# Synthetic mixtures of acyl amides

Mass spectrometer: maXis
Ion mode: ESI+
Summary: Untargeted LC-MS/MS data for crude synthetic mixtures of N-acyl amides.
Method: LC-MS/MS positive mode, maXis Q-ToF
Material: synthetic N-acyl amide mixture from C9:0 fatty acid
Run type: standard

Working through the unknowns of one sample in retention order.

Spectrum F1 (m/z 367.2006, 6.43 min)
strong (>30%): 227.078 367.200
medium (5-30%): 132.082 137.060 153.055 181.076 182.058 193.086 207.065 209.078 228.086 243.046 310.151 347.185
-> Ion formula C20H28N2NaO3+; adduct and structure open. Another ion of the same compound would help confirm this.

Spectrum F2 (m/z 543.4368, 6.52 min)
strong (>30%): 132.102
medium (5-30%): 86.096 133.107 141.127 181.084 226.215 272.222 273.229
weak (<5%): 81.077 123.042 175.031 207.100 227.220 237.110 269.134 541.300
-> Low-mass fragments fit 141.127 C9H17O+, 86.096 C5H12N+. No formula scored well. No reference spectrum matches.

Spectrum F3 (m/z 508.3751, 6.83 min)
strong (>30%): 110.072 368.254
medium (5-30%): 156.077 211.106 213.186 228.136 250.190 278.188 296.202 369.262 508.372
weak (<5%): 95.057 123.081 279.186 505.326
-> Low-mass fragments fit 156.077 C6H10N3O2+, 110.072 C5H8N3+. No formula scored well. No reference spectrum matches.

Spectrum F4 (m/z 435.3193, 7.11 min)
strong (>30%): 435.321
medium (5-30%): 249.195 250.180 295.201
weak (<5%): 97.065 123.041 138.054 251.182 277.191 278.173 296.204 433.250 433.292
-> Tentatively 2,5-bis(nonanoylamino)pentanoic acid, CCCCCCCCC(=O)NCCCC(NC(=O)CCCCCCCC)C(=O)O (C23H44N2O4, [M+Na]+). Likely class: Carboxylic acids and derivatives. Another ion of the same compound would help confirm this. Estimated probability 0.65.
Peak assignments: 97.065 C6H9O+; 123.041 C2H7N2O4+; 249.195 C13H26N2NaO+; 250.180 C15H24NO2+; 278.173 C14H25NNaO3+; 295.201 C14H28N2NaO3+; 435.321 C23H44N2NaO4+ (precursor)

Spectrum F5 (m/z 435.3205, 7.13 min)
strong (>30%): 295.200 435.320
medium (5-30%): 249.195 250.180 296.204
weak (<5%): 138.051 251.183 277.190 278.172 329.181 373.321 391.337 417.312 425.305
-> Likely 2,5-bis(nonanoylamino)pentanoic acid, CCCCCCCCC(=O)NCCCC(NC(=O)CCCCCCCC)C(=O)O (C23H44N2O4, [M+Na]+). Likely class: Carboxylic acids and derivatives. Another ion of the same compound would help confirm this. Estimated probability 0.72.
Peak assignments: 249.195 C13H26N2NaO+; 277.190 C14H26N2NaO2+; 295.200 C14H28N2NaO3+; 435.320 C23H44N2NaO4+ (precursor)

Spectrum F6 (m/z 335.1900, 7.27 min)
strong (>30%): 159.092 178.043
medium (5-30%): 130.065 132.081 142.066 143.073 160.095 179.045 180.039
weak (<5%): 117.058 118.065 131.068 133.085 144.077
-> Low-mass fragments fit 159.092 C10H11N2+, 142.066 C10H8N+, 132.081 C9H10N+, 130.065 C9H8N+. No formula scored well. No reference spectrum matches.

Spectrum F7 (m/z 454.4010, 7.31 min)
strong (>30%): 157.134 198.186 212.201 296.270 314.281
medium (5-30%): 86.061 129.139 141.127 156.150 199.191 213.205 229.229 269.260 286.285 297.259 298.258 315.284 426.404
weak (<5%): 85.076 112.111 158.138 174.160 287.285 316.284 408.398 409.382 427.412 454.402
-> Ion C26H52N3O3+, likely [M+H]+ of C26H51N3O3; structure open. Estimated probability 0.78.
Possible structures for C26H51N3O3 [M+H]+ (probability): CCCCCCCCC(=O)NCCCCN(CCCNC=O)C(=O)CCCCCCCC (in silico), p=0.13; something else, p=0.87
Peak assignments: 86.061 C4H8NO+; 129.139 C7H17N2+; 141.127 C9H17O+; 156.150 C8H18N3+; 157.134 C8H17N2O+; 198.186 C12H24NO+; 212.201 C13H26NO+; 229.229 C13H29N2O+; 269.260 C16H33N2O+; 296.270 C17H34N3O+; 314.281 C17H36N3O2+; 454.402 C26H52N3O3+ (precursor)

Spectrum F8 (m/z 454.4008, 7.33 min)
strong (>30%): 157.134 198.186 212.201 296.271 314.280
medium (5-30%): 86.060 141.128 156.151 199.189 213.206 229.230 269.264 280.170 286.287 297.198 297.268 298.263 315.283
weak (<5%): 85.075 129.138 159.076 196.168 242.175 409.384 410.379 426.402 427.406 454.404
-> Ion C26H52N3O3+, likely [M+H]+ of C26H51N3O3; structure open. Estimated probability 0.77.
Possible structures for C26H51N3O3 [M+H]+ (probability): CCCCCCCCC(=O)NCCCCN(CCCNC=O)C(=O)CCCCCCCC (in silico), p=0.13; something else, p=0.87
Peak assignments: 86.060 C4H8NO+; 141.128 C9H17O+; 157.134 C8H17N2O+; 198.186 C12H24NO+; 212.201 C13H26NO+; 242.175 C13H24NO3+; 286.287 C16H36N3O+; 296.271 C17H34N3O+; 314.280 C17H36N3O2+; 454.404 C26H52N3O3+ (precursor)

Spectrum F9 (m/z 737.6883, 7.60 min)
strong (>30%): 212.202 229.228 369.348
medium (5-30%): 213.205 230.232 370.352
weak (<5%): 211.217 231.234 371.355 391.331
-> Best ion formula, uncertain: C44H89N4O4+. Another ion of the same compound would help confirm this. Estimated probability 0.54.
Peak assignments: 212.202 C13H26NO+; 229.228 C13H29N2O+; 369.348 C22H45N2O2+

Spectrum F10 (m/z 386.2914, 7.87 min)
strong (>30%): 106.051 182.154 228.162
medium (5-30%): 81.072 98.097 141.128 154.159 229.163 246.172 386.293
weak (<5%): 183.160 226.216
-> Ion C21H40NO5+, likely [M+H]+ of C21H39NO5; structure open. Likely class: Carboxylic acids and derivatives. This scan alone may not settle the call. Estimated probability 0.89.
Peak assignments: 98.097 C6H12N+; 106.051 C3H8NO3+; 141.128 C9H17O+; 154.159 C10H20N+; 182.154 C11H20NO+; 386.293 C21H40NO5+ (precursor)

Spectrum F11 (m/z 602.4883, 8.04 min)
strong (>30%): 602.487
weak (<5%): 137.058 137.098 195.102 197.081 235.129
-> Best ion formula, uncertain: C34H65N3NaO4+. Another ion of the same compound would help confirm this. Estimated probability 0.73.
Peak assignments: 137.058 C6H10NaO2+; 195.102 C11H15O3+; 197.081 C10H13O4+; 602.487 C34H65N3NaO4+ (precursor)

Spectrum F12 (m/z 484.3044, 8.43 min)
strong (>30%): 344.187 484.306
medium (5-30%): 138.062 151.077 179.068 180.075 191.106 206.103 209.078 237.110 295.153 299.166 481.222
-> Ion C27H43NNaO5+, likely [M+Na]+ of C27H43NO5; structure open. Likely class: Carboxylic acids and derivatives. Another ion of the same compound would help confirm this. Estimated probability 0.86.
Peak assignments: 179.068 C8H12NaO3+; 206.103 C8H16NO5+; 237.110 C11H18NaO4+; 295.153 C14H24NaO5+; 299.166 C19H23O3+; 344.187 C20H26NO4+; 484.306 C27H43NNaO5+ (precursor)

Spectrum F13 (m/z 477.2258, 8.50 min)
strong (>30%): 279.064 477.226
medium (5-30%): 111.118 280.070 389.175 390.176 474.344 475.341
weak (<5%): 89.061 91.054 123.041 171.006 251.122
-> Tentatively CC(C)C(=O)OCC(C)(C)C(OC(=O)c1ccccc1C(=O)OCc1ccccc1)C(C)C or a related isomer (C27H34O6, [M+Na]+). Likely class: Benzene and substituted derivatives. Estimated probability 0.55.
Possible structures for C27H34O6 [M+Na]+ (probability): CC(C)C(=O)OCC(C)(C)C(OC(=O)c1ccccc1C(=O)OCc1ccccc1)C(C)C, p=0.55; CCCC(=O)OCC(C)(C)C(OC(=O)c1ccccc1C(=O)OCc1ccccc1)C(C)C, p=0.08; CC(C)C(=O)OC(C(C)C)C(C)(C)COC(=O)c1ccccc1C(=O)OCc1ccccc1 (in silico), p=0.03; something else, p=0.34
Peak assignments: 91.054 C7H7+; 111.118 C8H15+; 279.064 C15H12NaO4+; 389.175 C25H25O4+; 477.226 C27H34NaO6+ (precursor)

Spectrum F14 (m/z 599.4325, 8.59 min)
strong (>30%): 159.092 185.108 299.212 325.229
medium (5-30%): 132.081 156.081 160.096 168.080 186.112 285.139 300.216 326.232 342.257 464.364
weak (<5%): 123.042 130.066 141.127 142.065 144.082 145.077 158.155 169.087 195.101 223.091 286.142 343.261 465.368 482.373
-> Low-mass fragments fit 159.092 C10H11N2+, 156.081 C11H10N+, 132.081 C9H10N+. No formula scored well. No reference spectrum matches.

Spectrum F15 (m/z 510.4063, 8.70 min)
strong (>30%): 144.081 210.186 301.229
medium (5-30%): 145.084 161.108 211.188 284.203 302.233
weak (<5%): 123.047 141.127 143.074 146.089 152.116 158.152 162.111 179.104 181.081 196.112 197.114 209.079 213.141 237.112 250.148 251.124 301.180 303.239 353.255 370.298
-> Low-mass fragments fit 161.108 C10H13N2+, 144.081 C10H10N+. Formula candidates: C32H52N3O2+, score 0.25. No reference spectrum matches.
